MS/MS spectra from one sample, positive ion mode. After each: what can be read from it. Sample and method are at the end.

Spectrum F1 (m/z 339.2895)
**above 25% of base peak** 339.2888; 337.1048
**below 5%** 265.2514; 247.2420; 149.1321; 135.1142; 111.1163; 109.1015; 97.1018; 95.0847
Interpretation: Best ion formula, uncertain: C21H39O3+. A better scan would help confirm this. Eluted at 7.2 min.

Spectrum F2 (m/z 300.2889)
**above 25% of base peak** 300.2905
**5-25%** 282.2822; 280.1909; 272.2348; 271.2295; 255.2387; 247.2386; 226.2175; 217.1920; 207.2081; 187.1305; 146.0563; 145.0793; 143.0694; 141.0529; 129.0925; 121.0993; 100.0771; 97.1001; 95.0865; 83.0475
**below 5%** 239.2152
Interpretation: Composition C18H38NO2+; not identified further. Eluted at 7.1 min.

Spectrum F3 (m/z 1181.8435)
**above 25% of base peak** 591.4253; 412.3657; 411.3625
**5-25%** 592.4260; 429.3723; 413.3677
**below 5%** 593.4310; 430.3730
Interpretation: Composition C70H117O14+; not identified further. Some main peaks are unassigned, so the spectrum may be mixed. Eluted at 7.1 min.

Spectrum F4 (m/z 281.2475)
**above 25% of base peak** 263.2367 [C18H31O+ (H2O lost)]; 245.2265 [C18H29+ (2 H2O lost)]; 179.1449; 175.1493; 123.1176 [C9H15+]; 111.1170 [C8H15+]; 97.1010 [C7H13+]; 95.0844 [C7H11+]; 83.0861 [C6H11+]; 81.0712
**5-25%** 221.2262 [C16H29+ (C2H4O2 lost)]; 193.1589 [C13H21O+ (C5H12O lost)]; 189.1609; 161.1324; 153.1271 [C10H17O+]; 151.1128; 147.1192; 133.1012 [C10H13+]; 121.0982; 119.0863; 105.0694 [C8H9+]; 93.0724
Interpretation: Ion C18H33O2+, likely [M+H]+ of C18H32O2; structure open. Eluted at 7.2 min.

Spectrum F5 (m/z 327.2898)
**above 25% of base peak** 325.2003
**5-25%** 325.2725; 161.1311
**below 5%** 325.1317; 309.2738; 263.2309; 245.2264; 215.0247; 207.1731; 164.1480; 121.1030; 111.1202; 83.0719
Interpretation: Best ion formula, uncertain: C20H39O3+. A better scan would help confirm this. Some main peaks are unassigned, so the spectrum may be mixed. Eluted at 7.1 min.

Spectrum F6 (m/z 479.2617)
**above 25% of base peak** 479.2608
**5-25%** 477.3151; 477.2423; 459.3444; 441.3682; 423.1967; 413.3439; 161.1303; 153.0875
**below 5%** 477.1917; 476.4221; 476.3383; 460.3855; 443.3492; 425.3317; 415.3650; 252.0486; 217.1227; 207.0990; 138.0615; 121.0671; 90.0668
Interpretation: Best ion formula, uncertain: C24H40NaO8+. A better scan would help confirm this. Eluted at 7.1 min.

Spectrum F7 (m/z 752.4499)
**above 25% of base peak** 437.2522 [C24H37O7+]; 324.0859 [C18H14NO5+]; 306.0749; 177.0315 [C6H10O4P+]
**5-25%** 749.5062; 749.4304; 695.3512; 605.2689; 592.3546; 449.3055 [C30H41O3+]; 437.3017; 387.2205; 384.7333; 337.2903 [C25H37+]; 337.1056; 325.0865; 324.0452; 308.0843; 288.0647 [C18H10NO3+]; 185.0362 [C8H10O3P+]; 165.0939; 130.0489 [C5H8NO3+]
Interpretation: A weak lead: PS 34:6, C40H66NO10P, [M+H]+. Eluted at 7.1 min.

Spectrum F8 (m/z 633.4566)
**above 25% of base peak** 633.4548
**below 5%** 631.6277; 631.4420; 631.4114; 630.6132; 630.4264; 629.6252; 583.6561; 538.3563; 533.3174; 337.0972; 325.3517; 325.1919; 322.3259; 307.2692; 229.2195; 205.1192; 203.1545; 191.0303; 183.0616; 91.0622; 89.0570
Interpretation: Best ion formula, uncertain: C32H66NaO10+. This ion alone may not settle the call. Eluted at 7.2 min.

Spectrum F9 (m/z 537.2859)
**above 25% of base peak** 537.2869 [precursor]
**5-25%** 509.2914 [C32H37N4O2+ (CO lost)]
**below 5%** 523.4182; 523.2665; 522.2623 [C32H34N4O3+•]; 521.2544 [C32H33N4O3+ (CH4 lost)]; 510.2957; 508.2443 [C31H32N4O3+•]; 494.2671; 493.2249 [C30H29N4O3+ (C3H8 lost)]; 450.2336; 449.2320 [C29H29N4O+ (C4H8O2 lost)]; 438.2706; 437.2682 [C29H33N4+]; 436.2598; 435.2499 [C26H33N3O3+•]; 435.2211; 434.2099 [C30H28NO2+]; 423.2480; 422.2435 [C25H32N3O3+]; 421.2362 [C28H29N4+]; 407.2245
Interpretation: Ion C33H37N4O3+, likely [M+H]+ of C33H36N4O3; structure open. Eluted at 7.1 min.
Candidates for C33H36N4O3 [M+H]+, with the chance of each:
  C=Cc1c(C)c2cc3nc(c(C)c4nc(cc5[nH]c(cc1[nH]2)c(C)c5CC)C(C)=C4)C(CCC(=O)OC=O)C3C, p=0.08
  C=Cc1c(C)c2[nH]c1=CC1=NC(=Cc3[nH]c4c(c3C)C(=O)OC(=O)C4C3N=C(C=2)C(C)C3CCC)C(CC)=C1C, p=0.06
  something else, p=0.86

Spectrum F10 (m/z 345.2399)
**above 25% of base peak** 345.2399 [precursor]; 163.0753 [C10H11O2+]
**5-25%** 105.0343 [C7H5O+]
**below 5%** 343.1610; 342.1561; 333.7048; 318.1985; 290.2280; 282.2446; 263.9994; 243.0938; 211.2051; 211.1141; 165.0755; 164.0777; 155.1399; 149.0573; 147.1027; 116.9707; 113.1295; 98.9731; 91.0555
Interpretation: Best ion formula, uncertain: C22H33O3+. A better scan would help confirm this. Eluted at 7.1 min.
Candidates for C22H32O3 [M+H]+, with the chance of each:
  CCCC1(C)OC1CCC(C)=CCCOc1ccc2c(c1)OCC2C, p=0.16
  CCCC1(C)OC1CCC(C)=CCCOc1ccc2c(c1)OC(C)C2, p=0.14
  CC(=CCOc1ccc2c(c1)OCCC2)CCC1OC1(C)CC(C)C, p=0.07
  something else, p=0.63

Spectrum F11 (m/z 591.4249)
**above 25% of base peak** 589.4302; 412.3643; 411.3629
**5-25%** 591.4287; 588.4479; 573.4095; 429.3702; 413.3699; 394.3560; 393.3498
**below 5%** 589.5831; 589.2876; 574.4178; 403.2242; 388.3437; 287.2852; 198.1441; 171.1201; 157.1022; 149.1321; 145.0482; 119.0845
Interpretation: Best ion formula, uncertain: C35H59O7+. Eluted at 7.1 min.

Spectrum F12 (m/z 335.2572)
**above 25% of base peak** 335.2572 [precursor]
**5-25%** 279.1962 [C17H27O3+ (C4H8 lost)]; 109.0631
**below 5%** 328.8141; 324.1877; 317.2479 [C21H33O2+ (H2O lost)]; 280.1966; 261.1887; 203.1837; 161.1321 [C12H17+]; 150.0608; 149.0955 [C10H13O+]; 149.0602 [C9H9O2+]; 133.1001 [C10H13+]; 131.0824; 123.1147; 121.1009 [C9H13+]; 119.0844 [C9H11+]; 110.0689; 97.0657; 95.0839; 81.0702 [C6H9+]
Interpretation: Best ion formula, uncertain: C21H35O3+. Eluted at 7.1 min.

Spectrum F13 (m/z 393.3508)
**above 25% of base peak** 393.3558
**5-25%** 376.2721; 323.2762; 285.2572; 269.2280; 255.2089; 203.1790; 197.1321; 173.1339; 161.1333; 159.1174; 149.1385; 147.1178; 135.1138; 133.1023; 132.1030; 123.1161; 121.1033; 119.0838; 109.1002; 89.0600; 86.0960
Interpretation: Fragments with one fitting formula: 159.1174 C12H15+, 149.1385 C5H17N4O+, 123.1161 C9H15+, 109.1002 C8H13+, 89.0600 C4H9O2+, 86.0960 C5H12N+. Often a marker: 89.0600 (polyethylene glycol unit), 86.0960 (leucine or isoleucine immonium); isomers are possible. Eluted at 7.3 min.

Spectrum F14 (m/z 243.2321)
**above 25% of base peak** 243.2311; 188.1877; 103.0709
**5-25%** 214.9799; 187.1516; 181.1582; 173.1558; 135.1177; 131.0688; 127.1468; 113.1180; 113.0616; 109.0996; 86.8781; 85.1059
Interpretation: Best ion formula, uncertain: C15H31O2+. Eluted at 7.1 min.

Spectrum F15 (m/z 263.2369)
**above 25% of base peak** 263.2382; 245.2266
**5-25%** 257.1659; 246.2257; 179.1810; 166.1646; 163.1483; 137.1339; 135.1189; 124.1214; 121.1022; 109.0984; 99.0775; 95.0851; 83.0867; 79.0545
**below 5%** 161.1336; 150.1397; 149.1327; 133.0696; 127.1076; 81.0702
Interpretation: A weak lead: FA 18:2, C18H32O2, [M+H-H2O]+. Eluted at 7.2 min.

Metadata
Organism or sample type: Homo sapiens
MS platform: maXis
Material: feces
Title: Danone fermentation study
Repository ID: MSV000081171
